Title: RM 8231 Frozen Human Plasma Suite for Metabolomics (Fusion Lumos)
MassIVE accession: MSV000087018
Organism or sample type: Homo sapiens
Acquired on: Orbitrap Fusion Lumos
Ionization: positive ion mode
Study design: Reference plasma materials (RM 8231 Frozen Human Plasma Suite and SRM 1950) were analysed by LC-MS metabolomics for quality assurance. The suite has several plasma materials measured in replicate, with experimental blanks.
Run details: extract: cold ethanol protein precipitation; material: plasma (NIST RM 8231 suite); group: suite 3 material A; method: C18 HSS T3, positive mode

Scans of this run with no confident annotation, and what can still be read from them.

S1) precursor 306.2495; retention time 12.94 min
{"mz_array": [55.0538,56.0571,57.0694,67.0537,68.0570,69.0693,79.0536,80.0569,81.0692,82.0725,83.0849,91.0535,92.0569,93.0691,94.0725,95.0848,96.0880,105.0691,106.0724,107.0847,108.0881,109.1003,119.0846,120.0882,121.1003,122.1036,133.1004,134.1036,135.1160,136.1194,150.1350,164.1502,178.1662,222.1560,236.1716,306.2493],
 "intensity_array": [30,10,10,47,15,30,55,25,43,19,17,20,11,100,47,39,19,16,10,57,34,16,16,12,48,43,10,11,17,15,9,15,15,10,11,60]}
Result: Low-mass fragments fit 109.1003 C8H13+, 105.0691 C8H9+, 95.0848 C7H11+, 93.0691 C7H9+, 91.0535 C7H7+, 83.0849 C6H11+, 81.0692 C6H9+, 79.0536 C6H7+, 69.0693 C5H9+, 67.0537 C5H7+, 57.0694 C4H9+, 55.0538 C4H7+. Commonly read as 91.0535 (benzyl or tropylium), though other structures fit.

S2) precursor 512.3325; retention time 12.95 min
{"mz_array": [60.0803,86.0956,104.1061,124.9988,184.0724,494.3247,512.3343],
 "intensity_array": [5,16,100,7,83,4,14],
 "annotation": ["C3H10N+","C5H12N+","C5H14NO+","C2H6O4P+","C5H15NO4P+","","C24H51NO8P+ (precursor)"]}
Result: A weak lead: LPC 16:0;O, C24H50NO8P, [M+H]+.

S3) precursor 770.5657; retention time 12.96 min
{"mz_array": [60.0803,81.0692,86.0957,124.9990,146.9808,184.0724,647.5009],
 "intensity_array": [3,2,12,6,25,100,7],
 "annotation": ["","","C5H12N+","C2H6O4P+","","C5H15NO4P+",""]}
Result: Ion formula probably C43H81NO8P+.

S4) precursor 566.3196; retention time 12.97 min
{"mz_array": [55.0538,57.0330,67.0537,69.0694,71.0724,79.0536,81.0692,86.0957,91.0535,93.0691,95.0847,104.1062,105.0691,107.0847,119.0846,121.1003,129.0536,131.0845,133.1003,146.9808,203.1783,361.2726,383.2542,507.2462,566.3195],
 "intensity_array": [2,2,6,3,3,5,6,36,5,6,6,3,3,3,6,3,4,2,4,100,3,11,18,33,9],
 "annotation": ["","","C5H7+","","","C6H7+","C6H9+","C5H12N+","C7H7+","C7H9+","C7H11+","","","","C9H11+","","","","","C2H5NaO4P+","","C26H35N+•","C25H35O3+","","C28H50NNaO7P+ (precursor)"]}
Result: Likely formula C28H50NO7P ([M+Na]+, ion C28H50NNaO7P+). Likely class: Glycerophospholipids.

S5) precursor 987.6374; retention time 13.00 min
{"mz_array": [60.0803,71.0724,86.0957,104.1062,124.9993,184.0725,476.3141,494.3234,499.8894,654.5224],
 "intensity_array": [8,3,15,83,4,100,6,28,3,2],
 "annotation": ["C3H10N+","","C5H12N+","C5H14NO+","C2H6O4P+","C5H15NO4P+","","C31H44NO4+","",""]}
Result: Ion formula probably C48H97N2O14P2+. Likely class: Glycerophospholipids.

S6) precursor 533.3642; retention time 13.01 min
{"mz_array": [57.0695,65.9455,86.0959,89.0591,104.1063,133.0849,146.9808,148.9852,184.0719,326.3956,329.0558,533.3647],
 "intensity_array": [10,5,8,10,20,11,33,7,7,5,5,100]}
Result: Low-mass fragments fit 133.0849 C6H13O3+, 104.1063 C5H14NO+, 89.0591 C4H9O2+, 86.0959 C5H12N+, 57.0695 C4H9+. Commonly read as 133.0849 (polyethylene glycol unit), 104.1063 (choline), 89.0591 (polyethylene glycol unit), though other structures fit.

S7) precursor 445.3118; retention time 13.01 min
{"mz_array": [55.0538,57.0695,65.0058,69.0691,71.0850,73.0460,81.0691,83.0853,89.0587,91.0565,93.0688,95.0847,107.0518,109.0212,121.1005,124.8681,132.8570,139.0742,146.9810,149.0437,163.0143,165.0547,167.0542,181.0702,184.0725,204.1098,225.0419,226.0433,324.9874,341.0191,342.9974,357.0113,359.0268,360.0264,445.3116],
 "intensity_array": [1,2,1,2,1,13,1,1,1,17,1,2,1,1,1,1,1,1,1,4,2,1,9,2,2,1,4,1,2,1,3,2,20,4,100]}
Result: Likely siloxane background ion.

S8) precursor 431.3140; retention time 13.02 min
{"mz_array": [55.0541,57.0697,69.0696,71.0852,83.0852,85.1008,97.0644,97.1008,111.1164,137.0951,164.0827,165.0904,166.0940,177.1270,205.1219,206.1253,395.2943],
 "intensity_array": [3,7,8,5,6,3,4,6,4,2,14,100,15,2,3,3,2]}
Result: Low-mass fragments fit 97.1008 C7H13+, 83.0852 C6H11+, 69.0696 C5H9+, 57.0697 C4H9+.

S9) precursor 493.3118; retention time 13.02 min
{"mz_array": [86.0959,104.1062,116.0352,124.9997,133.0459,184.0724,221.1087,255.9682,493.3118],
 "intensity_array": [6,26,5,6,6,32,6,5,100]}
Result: Low-mass fragments fit 104.1062 C5H14NO+, 86.0959 C5H12N+. Commonly read as 104.1062 (choline), though other structures fit.

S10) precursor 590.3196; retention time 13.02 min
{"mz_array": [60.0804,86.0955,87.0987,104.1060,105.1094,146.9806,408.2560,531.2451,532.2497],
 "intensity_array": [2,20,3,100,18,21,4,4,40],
 "annotation": ["","C5H12N+","","C5H14NO+","","C2H5NaO4P+","","C27H41NaO7P+",""]}
Result: A weak lead: LPC 22:6, C30H50NO7P, [M+Na]+.

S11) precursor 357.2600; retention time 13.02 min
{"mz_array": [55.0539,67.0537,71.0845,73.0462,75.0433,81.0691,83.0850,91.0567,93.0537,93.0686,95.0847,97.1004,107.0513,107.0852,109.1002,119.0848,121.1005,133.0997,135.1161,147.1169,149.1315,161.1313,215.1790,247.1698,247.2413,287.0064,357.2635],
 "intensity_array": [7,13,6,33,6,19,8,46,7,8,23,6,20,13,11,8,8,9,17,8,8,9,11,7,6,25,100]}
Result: Low-mass fragments fit 161.1313 C12H17+, 149.1315 C11H17+, 135.1161 C10H15+, 133.0997 C10H13+, 121.1005 C9H13+, 119.0848 C9H11+, 109.1002 C8H13+, 107.0852 C8H11+, 97.1004 C7H13+, 95.0847 C7H11+, 93.0537 C3H9O3+, 83.0850 C6H11+, 81.0691 C6H9+, 75.0433 C3H7O2+, 71.0845 C5H11+, 67.0537 C5H7+, 55.0539 C4H7+.

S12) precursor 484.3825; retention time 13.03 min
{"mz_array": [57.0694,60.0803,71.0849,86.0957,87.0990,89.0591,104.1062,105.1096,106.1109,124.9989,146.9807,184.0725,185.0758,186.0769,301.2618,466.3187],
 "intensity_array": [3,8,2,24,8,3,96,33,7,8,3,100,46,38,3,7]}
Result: Low-mass fragments fit 104.1062 C5H14NO+, 86.0957 C5H12N+, 60.0803 C3H10N+. Commonly read as 104.1062 (choline), though other structures fit.

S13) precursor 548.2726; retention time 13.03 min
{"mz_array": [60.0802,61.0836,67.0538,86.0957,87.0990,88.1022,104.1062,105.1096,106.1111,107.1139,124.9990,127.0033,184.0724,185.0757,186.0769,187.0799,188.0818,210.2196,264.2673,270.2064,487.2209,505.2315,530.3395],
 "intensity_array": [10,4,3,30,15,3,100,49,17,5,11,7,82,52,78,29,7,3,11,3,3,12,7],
 "annotation": ["C3H10N+","","","C5H12N+","","","C5H14NO+","","","","","","","","","","","","C18H34N+","","","",""]}
Result: A weak lead: LPE 22:6, C27H44NO7P, [M+Na]+. A better scan would help confirm this.

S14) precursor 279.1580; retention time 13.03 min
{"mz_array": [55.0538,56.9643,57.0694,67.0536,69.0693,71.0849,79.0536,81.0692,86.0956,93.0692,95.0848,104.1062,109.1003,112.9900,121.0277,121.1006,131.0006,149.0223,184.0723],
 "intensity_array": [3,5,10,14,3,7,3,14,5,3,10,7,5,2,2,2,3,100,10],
 "annotation": ["","","C4H9+","C5H7+","","C5H11+","","C6H9+","","","C7H11+","","C8H13+","","","","","C8H5O3+","C9H12O4+•"]}
Result: Likely formula C16H22O4 ([M+H]+, ion C16H23O4+). Likely class: Benzene and substituted derivatives.
Ranked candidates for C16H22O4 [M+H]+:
  Dibutyl phthalate, CCCCOC(=O)c1ccccc1C(=O)OCCCC, p=0.30
  Diisobutyl phthalate, CC(C)COC(=O)c1ccccc1C(=O)OCC(C)C, p=0.08
  something else, p=0.62

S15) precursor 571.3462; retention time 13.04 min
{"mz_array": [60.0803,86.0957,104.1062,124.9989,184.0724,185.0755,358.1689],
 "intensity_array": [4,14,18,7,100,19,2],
 "annotation": ["","C5H12N+","C5H14NO+","","","",""]}
Result: Ion formula probably C27H53N2NaO7P+. This ion alone may not settle the call.

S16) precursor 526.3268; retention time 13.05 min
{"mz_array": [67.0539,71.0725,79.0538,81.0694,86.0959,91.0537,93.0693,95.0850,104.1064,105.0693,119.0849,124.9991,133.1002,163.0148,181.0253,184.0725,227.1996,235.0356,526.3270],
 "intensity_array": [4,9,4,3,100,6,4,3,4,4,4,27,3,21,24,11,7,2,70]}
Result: Low-mass fragments fit 91.0537 C7H7+, 86.0959 C5H12N+.
